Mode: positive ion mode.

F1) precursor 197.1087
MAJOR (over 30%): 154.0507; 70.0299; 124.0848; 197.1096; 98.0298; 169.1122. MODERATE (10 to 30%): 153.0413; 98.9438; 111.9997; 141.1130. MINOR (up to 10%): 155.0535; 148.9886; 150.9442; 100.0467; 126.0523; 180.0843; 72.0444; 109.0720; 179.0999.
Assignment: Unassigned. Observed at 245 s.

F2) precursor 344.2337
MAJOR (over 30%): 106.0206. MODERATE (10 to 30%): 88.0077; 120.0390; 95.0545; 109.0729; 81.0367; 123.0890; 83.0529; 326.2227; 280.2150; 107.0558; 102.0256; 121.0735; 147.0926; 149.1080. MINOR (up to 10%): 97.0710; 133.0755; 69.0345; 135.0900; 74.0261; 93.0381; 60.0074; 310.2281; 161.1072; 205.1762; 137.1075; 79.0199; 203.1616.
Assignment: Neutral losses: H2O to 326.2227. Small ions: 161.1072 C10H13N2+, 133.0755 C8H9N2+. Observed at 244 s.

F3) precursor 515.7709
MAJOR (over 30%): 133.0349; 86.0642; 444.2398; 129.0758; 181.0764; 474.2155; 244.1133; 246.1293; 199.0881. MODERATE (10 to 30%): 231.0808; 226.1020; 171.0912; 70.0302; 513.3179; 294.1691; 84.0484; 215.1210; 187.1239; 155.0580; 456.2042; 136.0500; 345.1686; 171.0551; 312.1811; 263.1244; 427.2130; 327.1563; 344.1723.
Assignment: Small ions: 171.0912 C11H11N2+, 136.0500 C6H6N3O+. Observed at 162 s.

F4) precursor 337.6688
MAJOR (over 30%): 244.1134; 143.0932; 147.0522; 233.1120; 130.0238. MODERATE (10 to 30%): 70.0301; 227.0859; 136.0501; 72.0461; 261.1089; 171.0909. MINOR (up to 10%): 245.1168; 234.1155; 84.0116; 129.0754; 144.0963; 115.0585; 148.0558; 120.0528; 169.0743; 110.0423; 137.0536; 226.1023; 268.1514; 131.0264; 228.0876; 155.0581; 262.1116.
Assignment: Small ions: 136.0501 C6H6N3O+. Observed at 151 s.

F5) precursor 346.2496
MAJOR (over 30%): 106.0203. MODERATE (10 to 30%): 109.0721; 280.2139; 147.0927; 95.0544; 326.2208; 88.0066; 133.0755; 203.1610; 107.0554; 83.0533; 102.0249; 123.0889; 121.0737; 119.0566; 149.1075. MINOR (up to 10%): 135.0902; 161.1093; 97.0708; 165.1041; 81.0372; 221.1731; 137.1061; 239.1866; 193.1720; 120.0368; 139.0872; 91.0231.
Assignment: Small ions: 149.1075 C9H13N2+, 133.0755 C8H9N2+. Observed at 243 s.

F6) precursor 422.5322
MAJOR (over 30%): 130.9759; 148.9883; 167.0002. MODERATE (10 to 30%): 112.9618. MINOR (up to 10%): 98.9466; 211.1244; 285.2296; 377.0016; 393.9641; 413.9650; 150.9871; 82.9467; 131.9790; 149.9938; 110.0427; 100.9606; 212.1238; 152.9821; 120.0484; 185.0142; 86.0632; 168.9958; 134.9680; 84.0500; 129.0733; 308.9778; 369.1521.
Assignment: Reads as inorganic or metal-containing ion. Observed at 269 s.

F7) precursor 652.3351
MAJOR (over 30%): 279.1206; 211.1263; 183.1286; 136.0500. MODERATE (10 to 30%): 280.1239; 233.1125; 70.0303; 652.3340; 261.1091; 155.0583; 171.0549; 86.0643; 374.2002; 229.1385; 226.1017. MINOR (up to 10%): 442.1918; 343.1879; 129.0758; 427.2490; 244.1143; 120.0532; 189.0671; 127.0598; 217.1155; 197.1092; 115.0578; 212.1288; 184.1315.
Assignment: Small ions: 136.0500 C6H6N3O+. Observed at 177 s.

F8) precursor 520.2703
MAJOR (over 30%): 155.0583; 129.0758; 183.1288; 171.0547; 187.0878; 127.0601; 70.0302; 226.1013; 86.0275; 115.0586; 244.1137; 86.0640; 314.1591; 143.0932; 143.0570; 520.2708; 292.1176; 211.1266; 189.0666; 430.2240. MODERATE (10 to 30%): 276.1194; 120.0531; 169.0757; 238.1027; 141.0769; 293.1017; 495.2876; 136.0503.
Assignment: Small ions: 143.0932 C5H11N4O+, 141.0769 C5H9N4O+. Observed at 146 s.

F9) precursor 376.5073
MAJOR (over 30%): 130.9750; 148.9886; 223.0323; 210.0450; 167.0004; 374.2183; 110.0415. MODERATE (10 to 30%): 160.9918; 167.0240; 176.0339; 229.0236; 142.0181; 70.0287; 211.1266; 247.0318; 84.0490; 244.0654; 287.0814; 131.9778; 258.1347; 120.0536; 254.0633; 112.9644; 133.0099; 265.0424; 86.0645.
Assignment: Reads as inorganic or metal-containing ion. A better scan would help confirm this. Observed at 254 s.

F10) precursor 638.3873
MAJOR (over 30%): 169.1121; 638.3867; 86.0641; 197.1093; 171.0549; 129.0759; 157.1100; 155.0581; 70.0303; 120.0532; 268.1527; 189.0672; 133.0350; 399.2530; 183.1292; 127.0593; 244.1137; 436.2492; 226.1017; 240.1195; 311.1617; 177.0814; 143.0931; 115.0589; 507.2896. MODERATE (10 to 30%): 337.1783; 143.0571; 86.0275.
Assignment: Small ions: 143.0931 C5H11N4O+. Observed at 166 s.

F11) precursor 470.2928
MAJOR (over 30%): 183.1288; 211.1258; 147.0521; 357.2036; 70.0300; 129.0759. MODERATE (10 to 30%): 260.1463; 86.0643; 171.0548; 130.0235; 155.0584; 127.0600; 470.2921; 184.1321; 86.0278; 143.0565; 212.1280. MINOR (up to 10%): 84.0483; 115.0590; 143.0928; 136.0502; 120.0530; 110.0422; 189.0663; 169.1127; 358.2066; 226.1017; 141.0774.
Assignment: Small ions: 143.0928 C5H11N4O+, 141.0774 C5H9N4O+. Observed at 146 s.

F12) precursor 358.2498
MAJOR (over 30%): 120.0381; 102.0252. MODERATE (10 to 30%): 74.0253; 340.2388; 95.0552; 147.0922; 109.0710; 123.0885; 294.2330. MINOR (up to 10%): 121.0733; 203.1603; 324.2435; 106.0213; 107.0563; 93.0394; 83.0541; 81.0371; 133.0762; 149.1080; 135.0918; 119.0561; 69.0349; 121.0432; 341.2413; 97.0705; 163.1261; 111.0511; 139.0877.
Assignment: Neutral losses: H2O to 340.2388, CH2O2 + H2O to 294.2330. Small ions: 147.0922 C9H11N2+, 135.0918 C8H11N2+, 133.0762 C8H9N2+. Observed at 251 s.

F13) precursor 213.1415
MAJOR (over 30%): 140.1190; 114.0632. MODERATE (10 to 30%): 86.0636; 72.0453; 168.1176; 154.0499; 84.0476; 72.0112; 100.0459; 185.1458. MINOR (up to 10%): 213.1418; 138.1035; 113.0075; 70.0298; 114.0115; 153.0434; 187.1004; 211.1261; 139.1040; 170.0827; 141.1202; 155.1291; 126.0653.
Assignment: Neutral losses: CO to 185.1458. Observed at 182 s.

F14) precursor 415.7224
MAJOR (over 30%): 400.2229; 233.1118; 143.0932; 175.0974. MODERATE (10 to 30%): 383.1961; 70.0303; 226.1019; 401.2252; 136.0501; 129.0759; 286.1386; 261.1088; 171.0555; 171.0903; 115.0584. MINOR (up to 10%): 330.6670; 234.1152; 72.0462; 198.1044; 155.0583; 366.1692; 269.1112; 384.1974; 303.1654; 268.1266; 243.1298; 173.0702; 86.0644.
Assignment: Small ions: 143.0932 C5H11N4O+, 136.0501 C6H6N3O+. Observed at 142 s.

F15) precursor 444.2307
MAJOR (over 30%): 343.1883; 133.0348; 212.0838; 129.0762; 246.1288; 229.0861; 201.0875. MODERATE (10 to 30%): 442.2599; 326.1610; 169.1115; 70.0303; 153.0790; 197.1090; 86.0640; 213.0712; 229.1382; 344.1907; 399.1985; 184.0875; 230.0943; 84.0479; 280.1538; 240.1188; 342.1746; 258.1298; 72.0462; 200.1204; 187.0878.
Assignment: Not annotated. Observed at 156 s.

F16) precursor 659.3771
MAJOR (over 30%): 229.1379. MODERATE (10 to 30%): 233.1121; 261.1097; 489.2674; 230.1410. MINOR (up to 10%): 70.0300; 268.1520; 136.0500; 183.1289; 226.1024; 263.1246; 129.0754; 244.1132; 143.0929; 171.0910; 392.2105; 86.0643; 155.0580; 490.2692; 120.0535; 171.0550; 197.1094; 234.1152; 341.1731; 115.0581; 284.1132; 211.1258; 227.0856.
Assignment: Small ions: 143.0929 C5H11N4O+, 136.0500 C6H6N3O+. Observed at 185 s.

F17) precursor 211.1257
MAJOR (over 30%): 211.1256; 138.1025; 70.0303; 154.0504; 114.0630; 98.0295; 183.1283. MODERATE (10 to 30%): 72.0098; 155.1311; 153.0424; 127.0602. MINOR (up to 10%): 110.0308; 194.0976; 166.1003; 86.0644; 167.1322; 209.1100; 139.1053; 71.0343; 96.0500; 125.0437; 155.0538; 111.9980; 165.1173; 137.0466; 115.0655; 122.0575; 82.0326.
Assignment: Neutral losses: NH3 to 194.0976. Observed at 164 s.

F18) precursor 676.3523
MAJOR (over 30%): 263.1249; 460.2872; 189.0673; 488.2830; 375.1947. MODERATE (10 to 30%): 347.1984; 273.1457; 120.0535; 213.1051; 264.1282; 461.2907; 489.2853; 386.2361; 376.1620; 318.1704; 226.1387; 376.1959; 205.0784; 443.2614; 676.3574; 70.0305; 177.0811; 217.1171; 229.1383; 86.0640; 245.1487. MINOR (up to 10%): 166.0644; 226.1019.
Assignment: Unknown. Observed at 201 s.

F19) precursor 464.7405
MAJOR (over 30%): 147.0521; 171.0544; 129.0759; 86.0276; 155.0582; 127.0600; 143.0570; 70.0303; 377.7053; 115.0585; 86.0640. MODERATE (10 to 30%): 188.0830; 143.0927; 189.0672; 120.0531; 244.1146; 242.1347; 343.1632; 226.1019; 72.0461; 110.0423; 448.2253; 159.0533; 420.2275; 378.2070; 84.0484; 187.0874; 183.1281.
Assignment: Small ions: 143.0927 C5H11N4O+. Observed at 147 s.

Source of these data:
Organism: Bacillus sp.
Mass spectrometer: impact HD
Study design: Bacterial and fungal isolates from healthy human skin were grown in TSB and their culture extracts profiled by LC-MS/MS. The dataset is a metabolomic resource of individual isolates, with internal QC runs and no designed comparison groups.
Extract: SPE HLB, 100% MeOH elution
Material: culture extract of skin isolate
Setting: human skin isolate
Medium: TSB
Data set: Human Skin Microbiome Isolates
